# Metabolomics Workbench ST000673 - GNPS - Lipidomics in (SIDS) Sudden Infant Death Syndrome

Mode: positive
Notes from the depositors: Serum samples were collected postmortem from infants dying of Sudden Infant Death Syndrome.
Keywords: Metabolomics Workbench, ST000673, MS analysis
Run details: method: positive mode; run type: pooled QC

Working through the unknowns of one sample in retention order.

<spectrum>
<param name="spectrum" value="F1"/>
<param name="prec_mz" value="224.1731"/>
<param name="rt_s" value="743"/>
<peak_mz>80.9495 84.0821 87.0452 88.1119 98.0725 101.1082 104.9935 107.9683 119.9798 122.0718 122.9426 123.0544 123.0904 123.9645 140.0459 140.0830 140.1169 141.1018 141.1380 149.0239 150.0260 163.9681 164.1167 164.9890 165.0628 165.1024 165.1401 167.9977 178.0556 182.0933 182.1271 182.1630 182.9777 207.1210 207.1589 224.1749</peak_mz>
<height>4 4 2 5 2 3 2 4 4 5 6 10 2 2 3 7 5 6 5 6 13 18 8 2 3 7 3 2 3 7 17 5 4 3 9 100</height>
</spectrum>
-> Mass differences fit C2H2O to 182.1630, C3H6 to 182.1271. Low-mass fragments fit 141.1380 C8H17N2+, 101.1082 C5H13N2+, 88.1119 C5H14N+. No confident formula. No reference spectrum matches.

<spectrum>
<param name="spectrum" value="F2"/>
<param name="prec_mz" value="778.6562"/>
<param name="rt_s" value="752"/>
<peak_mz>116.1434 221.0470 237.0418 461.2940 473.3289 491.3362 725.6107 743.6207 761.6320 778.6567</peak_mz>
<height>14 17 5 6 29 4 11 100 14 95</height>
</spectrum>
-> Mass differences fit NH3 to 761.6320, H2O + NH3 to 743.6207. Low-mass fragments fit 116.1434 C7H18N+. No confident formula. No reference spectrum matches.

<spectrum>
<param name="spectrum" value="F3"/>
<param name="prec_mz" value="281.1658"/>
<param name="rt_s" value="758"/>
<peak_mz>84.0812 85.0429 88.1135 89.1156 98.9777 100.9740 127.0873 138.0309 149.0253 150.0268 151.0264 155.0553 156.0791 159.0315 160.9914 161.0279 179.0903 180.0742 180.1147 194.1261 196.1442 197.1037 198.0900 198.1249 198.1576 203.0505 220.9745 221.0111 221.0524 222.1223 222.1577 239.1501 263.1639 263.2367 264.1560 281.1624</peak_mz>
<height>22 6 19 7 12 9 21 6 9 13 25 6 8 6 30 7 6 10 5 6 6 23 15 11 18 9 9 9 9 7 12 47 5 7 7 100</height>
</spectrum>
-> Low-mass fragments fit 84.0812 C5H10N+. Possible markers: 84.0812 (lysine or pipecolate immonium). No confident formula. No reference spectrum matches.
